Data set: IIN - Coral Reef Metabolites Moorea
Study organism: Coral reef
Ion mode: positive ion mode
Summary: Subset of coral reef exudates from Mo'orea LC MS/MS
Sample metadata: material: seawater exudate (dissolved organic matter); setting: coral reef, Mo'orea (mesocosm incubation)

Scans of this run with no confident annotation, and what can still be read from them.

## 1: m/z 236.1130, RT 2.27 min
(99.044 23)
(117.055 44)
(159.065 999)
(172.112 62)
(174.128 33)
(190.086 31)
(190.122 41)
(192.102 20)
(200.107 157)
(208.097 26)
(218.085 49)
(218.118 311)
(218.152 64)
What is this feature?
[M+NH4]+ of C9H14O6, probably triacetin, CC(=O)OCC(COC(C)=O)OC(C)=O.
Peak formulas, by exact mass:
m/z 159.065 C7H11O4+ (loss of C2H7NO2)
m/z 117.055 C5H9O3+
Candidates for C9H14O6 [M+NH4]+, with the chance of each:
0.81 triacetin, CC(=O)OCC(COC(C)=O)OC(C)=O
0.04 1,1-diacetyloxypropan-2-yl acetate, CC(=O)OC(C)C(OC(C)=O)OC(C)=O
0.15 not listed

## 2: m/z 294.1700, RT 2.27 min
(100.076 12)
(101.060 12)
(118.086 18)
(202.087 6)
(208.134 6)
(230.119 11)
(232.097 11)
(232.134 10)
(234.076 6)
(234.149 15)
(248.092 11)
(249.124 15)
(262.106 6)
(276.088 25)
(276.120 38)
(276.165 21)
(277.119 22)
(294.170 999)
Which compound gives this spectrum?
Ion formula probably C16H24NO4+.

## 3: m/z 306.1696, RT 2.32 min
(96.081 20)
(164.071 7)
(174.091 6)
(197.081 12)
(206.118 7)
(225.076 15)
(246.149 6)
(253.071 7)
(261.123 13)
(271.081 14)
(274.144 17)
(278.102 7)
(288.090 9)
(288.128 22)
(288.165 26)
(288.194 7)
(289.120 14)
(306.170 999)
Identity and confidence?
Ion formula probably C17H24NO4+. A better scan would help confirm this.

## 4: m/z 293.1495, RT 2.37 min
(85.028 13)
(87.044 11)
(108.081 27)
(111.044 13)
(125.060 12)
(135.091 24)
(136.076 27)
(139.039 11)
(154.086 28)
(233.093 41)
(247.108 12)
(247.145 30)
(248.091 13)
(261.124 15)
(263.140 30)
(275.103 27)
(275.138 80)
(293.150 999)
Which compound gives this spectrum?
Ion formula probably C15H21N2O4+.
Peak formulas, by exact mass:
m/z 293.150 precursor
m/z 275.138 C15H19N2O3+ (loss of H2O)
m/z 263.140 C14H19N2O3+ (loss of CH2O)
m/z 261.124 C14H17N2O3+ (loss of CH4O)
m/z 248.091 C13H14NO4+ (loss of C2H7N)
m/z 247.108 C13H15N2O3+ (loss of C2H6O)
m/z 154.086 C8H12NO2+
m/z 139.039 C7H7O3+
m/z 136.076 C8H10NO+
m/z 135.091 C8H11N2+
m/z 125.060 C7H9O2+
m/z 111.044 C6H7O2+
m/z 108.081 C7H10N+
m/z 87.044 C4H7O2+
m/z 85.028 C4H5O2+
Candidates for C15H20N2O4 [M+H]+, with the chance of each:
0.14 Epiderstatin, CC1CC(C)C(O)=NC1=CC(=O)CC1CC(=O)N=C(O)C1
0.86 not listed

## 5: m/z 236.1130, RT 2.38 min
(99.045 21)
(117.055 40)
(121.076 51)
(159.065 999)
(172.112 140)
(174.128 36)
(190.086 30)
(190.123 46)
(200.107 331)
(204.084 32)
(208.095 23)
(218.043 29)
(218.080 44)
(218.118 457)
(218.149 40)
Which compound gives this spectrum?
[M+NH4]+ of C9H14O6, probably triacetin, CC(=O)OCC(COC(C)=O)OC(C)=O.
Peak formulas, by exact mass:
m/z 159.065 C7H11O4+ (loss of C2H7NO2)
m/z 117.055 C5H9O3+
Candidates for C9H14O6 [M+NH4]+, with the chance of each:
0.79 triacetin, CC(=O)OCC(COC(C)=O)OC(C)=O
0.04 1,1-diacetyloxypropan-2-yl acetate, CC(=O)OC(C)C(OC(C)=O)OC(C)=O
0.17 not listed

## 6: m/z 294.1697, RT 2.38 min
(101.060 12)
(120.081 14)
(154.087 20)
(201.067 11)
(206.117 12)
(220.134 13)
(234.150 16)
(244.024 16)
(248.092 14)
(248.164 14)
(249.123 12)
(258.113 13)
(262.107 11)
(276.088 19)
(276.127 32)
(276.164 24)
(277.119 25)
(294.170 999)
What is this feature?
Ion formula probably C16H24NO4+. A better scan would help confirm this.
Peak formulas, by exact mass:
m/z 294.170 precursor
m/z 248.164 C15H22NO2+ (loss of CH2O2)
m/z 234.150 C14H20NO2+ (loss of C2H4O2)
m/z 220.134 C13H18NO2+ (loss of C3H6O2)
m/z 206.117 C12H16NO2+ (loss of C4H8O2)
m/z 154.087 C8H12NO2+
m/z 120.081 C8H10N+
m/z 101.060 C5H9O2+

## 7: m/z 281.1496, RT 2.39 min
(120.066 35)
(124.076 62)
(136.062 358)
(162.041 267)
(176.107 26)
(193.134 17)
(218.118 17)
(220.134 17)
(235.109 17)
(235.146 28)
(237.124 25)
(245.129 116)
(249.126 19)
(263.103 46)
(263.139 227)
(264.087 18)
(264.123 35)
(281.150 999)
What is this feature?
Ion formula probably C14H21N2O4+.

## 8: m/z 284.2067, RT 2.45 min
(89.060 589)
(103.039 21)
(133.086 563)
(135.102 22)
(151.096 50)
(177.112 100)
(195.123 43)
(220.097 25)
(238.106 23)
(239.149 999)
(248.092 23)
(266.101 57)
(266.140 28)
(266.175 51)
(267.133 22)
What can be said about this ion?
[M+NH4]+ of C12H26O6; best candidate, uncertain: 3,6,9,12,15-Pentaoxaheptadecan-1-ol, CCOCCOCCOCCOCCOCCO.
Peak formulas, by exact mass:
m/z 239.149 C10H23O6+ (loss of C2H7N)
m/z 195.123 C8H19O5+ (loss of C4H11NO)
m/z 151.096 C6H15O4+
m/z 133.086 C6H13O3+
m/z 89.060 C4H9O2+
Candidates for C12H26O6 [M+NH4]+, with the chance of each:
0.53 3,6,9,12,15-Pentaoxaheptadecan-1-ol, CCOCCOCCOCCOCCOCCO
0.47 not listed

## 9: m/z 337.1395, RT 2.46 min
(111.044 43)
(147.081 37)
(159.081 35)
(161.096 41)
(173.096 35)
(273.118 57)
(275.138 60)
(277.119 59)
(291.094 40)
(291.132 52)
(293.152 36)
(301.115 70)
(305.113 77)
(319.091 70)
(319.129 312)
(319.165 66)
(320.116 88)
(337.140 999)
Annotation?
Ion C16H21N2O6+, likely [M+H]+ of C16H20N2O6; structure open.
Peak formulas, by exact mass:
m/z 337.140 precursor
m/z 319.129 C16H19N2O5+ (loss of H2O)
m/z 305.113 C15H17N2O5+ (loss of CH4O)
m/z 277.119 C14H17N2O4+ (loss of C2H4O2)
m/z 275.138 C15H19N2O3+ (loss of CH2O3)
m/z 173.096 C12H13O+
m/z 161.096 C11H13O+
m/z 159.081 C11H11O+
m/z 147.081 C10H11O+
m/z 111.044 C6H7O2+

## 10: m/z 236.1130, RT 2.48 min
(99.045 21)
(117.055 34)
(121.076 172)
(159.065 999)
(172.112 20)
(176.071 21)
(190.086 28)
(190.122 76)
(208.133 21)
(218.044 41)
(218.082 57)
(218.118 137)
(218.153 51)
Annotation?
[M+NH4]+ of C9H14O6, probably triacetin, CC(=O)OCC(COC(C)=O)OC(C)=O.
Peak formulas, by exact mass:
m/z 159.065 C7H11O4+ (loss of C2H7NO2)
Candidates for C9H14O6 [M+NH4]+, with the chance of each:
0.80 triacetin, CC(=O)OCC(COC(C)=O)OC(C)=O
0.04 1,1-diacetyloxypropan-2-yl acetate, CC(=O)OC(C)C(OC(C)=O)OC(C)=O
0.16 not listed

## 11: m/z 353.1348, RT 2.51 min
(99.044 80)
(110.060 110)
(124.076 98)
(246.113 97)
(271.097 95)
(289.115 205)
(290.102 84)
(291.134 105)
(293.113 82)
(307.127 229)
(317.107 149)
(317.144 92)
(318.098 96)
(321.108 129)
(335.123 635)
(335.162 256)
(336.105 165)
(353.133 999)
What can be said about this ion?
Ion formula probably C16H21N2O7+.
Peak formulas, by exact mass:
m/z 353.133 precursor
m/z 335.123 C16H19N2O6+ (loss of H2O)
m/z 321.108 C15H17N2O6+ (loss of CH4O)
m/z 318.098 C16H16NO6+ (loss of H2O + NH3)
m/z 293.113 C14H17N2O5+ (loss of C2H4O2)
m/z 291.134 C15H19N2O4+ (loss of CH2O3)
m/z 290.102 C15H16NO5+ (loss of CH5NO2)
m/z 289.115 C12H19NO7+•
m/z 246.113 C14H16NO3+
m/z 124.076 C7H10NO+
m/z 110.060 C6H8NO+
m/z 99.044 C5H7O2+

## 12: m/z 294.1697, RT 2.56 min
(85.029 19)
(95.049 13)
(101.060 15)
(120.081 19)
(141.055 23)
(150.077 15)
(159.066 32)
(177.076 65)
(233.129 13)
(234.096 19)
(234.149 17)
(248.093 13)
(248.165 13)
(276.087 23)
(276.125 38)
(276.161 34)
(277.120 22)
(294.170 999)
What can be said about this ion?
Ion formula probably C16H24NO4+. A better scan would help confirm this.
Peak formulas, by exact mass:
m/z 294.170 precursor
m/z 276.161 C16H22NO3+ (loss of H2O)
m/z 248.165 C15H22NO2+ (loss of CH2O2)
m/z 234.149 C14H20NO2+ (loss of C2H4O2)
m/z 159.066 C7H11O4+
m/z 141.055 C7H9O3+
m/z 120.081 C8H10N+
m/z 101.060 C5H9O2+
m/z 95.049 C6H7O+
m/z 85.029 C4H5O2+

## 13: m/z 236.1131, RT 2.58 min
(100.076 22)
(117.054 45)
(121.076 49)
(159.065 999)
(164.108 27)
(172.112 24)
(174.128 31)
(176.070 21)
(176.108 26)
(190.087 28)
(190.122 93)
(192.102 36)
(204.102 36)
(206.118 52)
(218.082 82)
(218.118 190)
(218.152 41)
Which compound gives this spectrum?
[M+NH4]+ of C9H14O6, probably triacetin, CC(=O)OCC(COC(C)=O)OC(C)=O.
Peak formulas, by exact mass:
m/z 159.065 C7H11O4+ (loss of C2H7NO2)
m/z 117.054 C5H9O3+
Candidates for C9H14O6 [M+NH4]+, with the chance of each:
0.80 triacetin, CC(=O)OCC(COC(C)=O)OC(C)=O
0.04 1,1-diacetyloxypropan-2-yl acetate, CC(=O)OC(C)C(OC(C)=O)OC(C)=O
0.16 not listed

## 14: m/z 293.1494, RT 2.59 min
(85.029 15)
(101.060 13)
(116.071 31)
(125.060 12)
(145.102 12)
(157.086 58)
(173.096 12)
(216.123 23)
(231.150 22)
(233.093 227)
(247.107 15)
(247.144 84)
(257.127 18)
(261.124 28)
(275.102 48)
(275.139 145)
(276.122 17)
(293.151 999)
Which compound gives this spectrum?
Ion formula C15H21N2O4+; adduct and structure open. A better scan would help confirm this.
Peak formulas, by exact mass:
m/z 293.151 precursor
m/z 276.122 C15H18NO4+ (loss of NH3)
m/z 275.139 C15H19N2O3+ (loss of H2O)
m/z 261.124 C14H17N2O3+ (loss of CH4O)
m/z 247.144 C14H19N2O2+ (loss of CH2O2)
m/z 233.093 C12H13N2O3+ (loss of C3H8O)
m/z 231.150 C14H19N2O+ (loss of CH2O3)
m/z 216.123 C10H18NO4+ (loss of C5H3N)
m/z 173.096 C12H13O+
m/z 157.086 C8H13O3+
m/z 145.102 C11H13+
m/z 125.060 C7H9O2+
m/z 116.071 C5H10NO2+
m/z 101.060 C5H9O2+
m/z 85.029 C4H5O2+

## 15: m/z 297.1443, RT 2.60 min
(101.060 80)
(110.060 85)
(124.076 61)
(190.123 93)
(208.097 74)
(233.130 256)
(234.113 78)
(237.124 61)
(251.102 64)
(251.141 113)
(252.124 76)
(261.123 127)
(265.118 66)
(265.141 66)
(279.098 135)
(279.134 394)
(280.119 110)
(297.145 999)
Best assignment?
Ion formula probably C14H21N2O5+.
Peak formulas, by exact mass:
m/z 297.145 precursor
m/z 280.119 C14H18NO5+ (loss of NH3)
m/z 279.134 C14H19N2O4+ (loss of H2O)
m/z 265.118 C13H17N2O4+ (loss of CH4O)
m/z 261.123 C14H17N2O3+ (loss of 2 H2O)
m/z 252.124 C13H18NO4+ (loss of CH3NO)
m/z 251.102 C12H15N2O4+ (loss of C2H6O)
m/z 237.124 C12H17N2O3+ (loss of C2H4O2)
m/z 234.113 C13H16NO3+ (loss of CH5NO2)
m/z 208.097 C11H14NO3+ (loss of C3H7NO2)
m/z 190.123 C12H16NO+
m/z 124.076 C7H10NO+
m/z 110.060 C6H8NO+
m/z 101.060 C5H9O2+

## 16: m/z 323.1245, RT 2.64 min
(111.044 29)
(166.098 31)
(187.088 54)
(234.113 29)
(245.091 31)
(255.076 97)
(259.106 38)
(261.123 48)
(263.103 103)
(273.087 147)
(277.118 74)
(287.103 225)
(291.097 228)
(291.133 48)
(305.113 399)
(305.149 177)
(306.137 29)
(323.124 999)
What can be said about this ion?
Ion C15H19N2O6+, likely [M+H]+ of C15H18N2O6; structure open.
Peak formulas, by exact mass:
m/z 323.124 precursor
m/z 305.113 C15H17N2O5+ (loss of H2O)
m/z 291.097 C14H15N2O5+ (loss of CH4O)
m/z 287.103 C15H15N2O4+ (loss of 2 H2O)
m/z 277.118 C14H17N2O4+ (loss of CH2O2)
m/z 273.087 C14H13N2O4+ (loss of CH6O2)
m/z 263.103 C13H15N2O4+ (loss of C2H4O2)
m/z 261.123 C14H17N2O3+ (loss of CH2O3)
m/z 255.076 C14H11N2O3+ (loss of CH8O3)
m/z 245.091 C13H13N2O3+ (loss of C2H6O3)
m/z 234.113 C13H16NO3+ (loss of C2H3NO3)
m/z 111.044 C6H7O2+

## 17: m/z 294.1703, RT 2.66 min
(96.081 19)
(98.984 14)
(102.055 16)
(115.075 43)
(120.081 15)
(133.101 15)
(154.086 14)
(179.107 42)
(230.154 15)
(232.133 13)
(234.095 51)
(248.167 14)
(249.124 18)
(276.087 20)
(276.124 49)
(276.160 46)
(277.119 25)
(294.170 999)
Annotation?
Ion formula probably C16H24NO4+. A better scan would help confirm this.
Peak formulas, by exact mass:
m/z 294.170 precursor
m/z 276.160 C16H22NO3+ (loss of H2O)
m/z 232.133 C14H18NO2+ (loss of C2H6O2)
m/z 230.154 C15H20NO+ (loss of CH2O2 + H2O)
m/z 179.107 C11H15O2+
m/z 154.086 C8H12NO2+
m/z 133.101 C10H13+
m/z 120.081 C8H10N+
m/z 115.075 C6H11O2+
m/z 102.055 C4H8NO2+
m/z 96.081 C6H10N+

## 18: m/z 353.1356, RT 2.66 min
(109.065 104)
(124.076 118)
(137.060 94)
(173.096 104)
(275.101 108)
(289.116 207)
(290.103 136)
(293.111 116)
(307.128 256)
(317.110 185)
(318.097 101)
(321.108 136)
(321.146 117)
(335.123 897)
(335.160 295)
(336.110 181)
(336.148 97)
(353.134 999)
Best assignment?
Ion formula probably C16H21N2O7+.
Peak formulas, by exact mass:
m/z 353.134 precursor
m/z 335.123 C16H19N2O6+ (loss of H2O)
m/z 321.108 C15H17N2O6+ (loss of CH4O)
m/z 318.097 C16H16NO6+ (loss of H2O + NH3)
m/z 290.103 C15H16NO5+ (loss of CH5NO2)
m/z 289.116 C12H19NO7+•
m/z 173.096 C12H13O+
m/z 137.060 C8H9O2+
m/z 124.076 C7H10NO+
m/z 109.065 C7H9O+

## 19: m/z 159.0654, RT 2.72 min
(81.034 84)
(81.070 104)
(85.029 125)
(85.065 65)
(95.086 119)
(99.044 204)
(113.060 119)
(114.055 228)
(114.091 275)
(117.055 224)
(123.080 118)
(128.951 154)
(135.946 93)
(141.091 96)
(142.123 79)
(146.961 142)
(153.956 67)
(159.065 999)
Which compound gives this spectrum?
Ion C7H11O4+, likely [M+H]+ of C7H10O4; structure open.

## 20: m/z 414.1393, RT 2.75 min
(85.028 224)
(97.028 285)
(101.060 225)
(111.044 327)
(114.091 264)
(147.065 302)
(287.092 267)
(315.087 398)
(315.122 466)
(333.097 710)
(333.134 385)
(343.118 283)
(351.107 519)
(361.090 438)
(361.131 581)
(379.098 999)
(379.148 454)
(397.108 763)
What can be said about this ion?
Ion formula C18H24NO10+; adduct and structure open.
Peak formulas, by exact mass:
m/z 351.107 C17H19O8+ (loss of CH5NO2)
m/z 333.097 C17H17O7+ (loss of CH7NO3)
m/z 315.087 C17H15O6+ (loss of CH9NO4)
m/z 287.092 C16H15O5+
m/z 147.065 C6H11O4+
m/z 111.044 C6H7O2+
m/z 101.060 C5H9O2+
m/z 97.028 C5H5O2+
m/z 85.028 C4H5O2+

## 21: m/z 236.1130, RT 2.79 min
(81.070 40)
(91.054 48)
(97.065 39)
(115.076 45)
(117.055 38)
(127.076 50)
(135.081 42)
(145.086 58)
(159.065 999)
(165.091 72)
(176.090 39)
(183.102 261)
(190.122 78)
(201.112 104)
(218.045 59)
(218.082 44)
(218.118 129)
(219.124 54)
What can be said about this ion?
Ion formula probably C9H18NO6+.
Peak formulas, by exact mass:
m/z 159.065 C7H11O4+ (loss of C2H7NO2)
m/z 145.086 C7H13O3+ (loss of C2H5NO3)
m/z 127.076 C7H11O2+
m/z 115.076 C6H11O2+
m/z 91.054 C7H7+
Candidates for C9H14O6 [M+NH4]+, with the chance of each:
0.30 triacetin, CC(=O)OCC(COC(C)=O)OC(C)=O
0.70 not listed

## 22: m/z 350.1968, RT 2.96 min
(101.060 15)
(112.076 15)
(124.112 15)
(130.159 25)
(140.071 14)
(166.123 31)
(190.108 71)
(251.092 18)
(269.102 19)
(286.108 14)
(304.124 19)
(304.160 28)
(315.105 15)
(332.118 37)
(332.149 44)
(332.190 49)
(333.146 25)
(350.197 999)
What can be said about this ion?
Ion formula probably C19H28NO5+. A better scan would help confirm this.

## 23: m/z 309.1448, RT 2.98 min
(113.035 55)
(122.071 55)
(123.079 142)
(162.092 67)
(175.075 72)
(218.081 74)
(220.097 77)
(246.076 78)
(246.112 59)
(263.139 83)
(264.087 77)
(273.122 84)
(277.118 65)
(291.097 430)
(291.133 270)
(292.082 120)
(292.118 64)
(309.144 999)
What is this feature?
Ion formula C15H21N2O5+; adduct and structure open.
Peak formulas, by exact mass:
m/z 309.144 precursor
m/z 292.118 C15H18NO5+ (loss of NH3)
m/z 291.133 C15H19N2O4+ (loss of H2O)
m/z 277.118 C14H17N2O4+ (loss of CH4O)
m/z 264.087 C13H14NO5+ (loss of C2H7N)
m/z 263.139 C14H19N2O3+ (loss of CH2O2)
m/z 246.076 C13H12NO4+ (loss of C2H9NO)
m/z 220.097 C12H14NO3+ (loss of C3H7NO2)
m/z 218.081 C12H12NO3+ (loss of C3H9NO2)
m/z 175.075 C11H11O2+
m/z 162.092 C10H12NO+
m/z 113.035 C4H5N2O2+

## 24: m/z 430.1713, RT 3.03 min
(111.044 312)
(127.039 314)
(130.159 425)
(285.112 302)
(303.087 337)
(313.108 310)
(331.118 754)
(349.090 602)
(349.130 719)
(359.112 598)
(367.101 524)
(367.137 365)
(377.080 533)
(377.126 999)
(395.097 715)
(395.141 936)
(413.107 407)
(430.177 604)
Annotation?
By mass alone: 130.159 C8H20N+, 127.039 C6H7O3+, 111.044 C6H7O2+.

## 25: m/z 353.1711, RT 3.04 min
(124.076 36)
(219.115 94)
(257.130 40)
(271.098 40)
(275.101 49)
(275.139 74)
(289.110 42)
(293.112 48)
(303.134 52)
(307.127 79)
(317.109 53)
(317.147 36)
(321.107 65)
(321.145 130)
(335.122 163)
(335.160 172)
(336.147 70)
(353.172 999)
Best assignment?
Losses from the precursor: H2O to 335.160, CH4O to 321.145. By mass alone: 124.076 C7H10NO+.
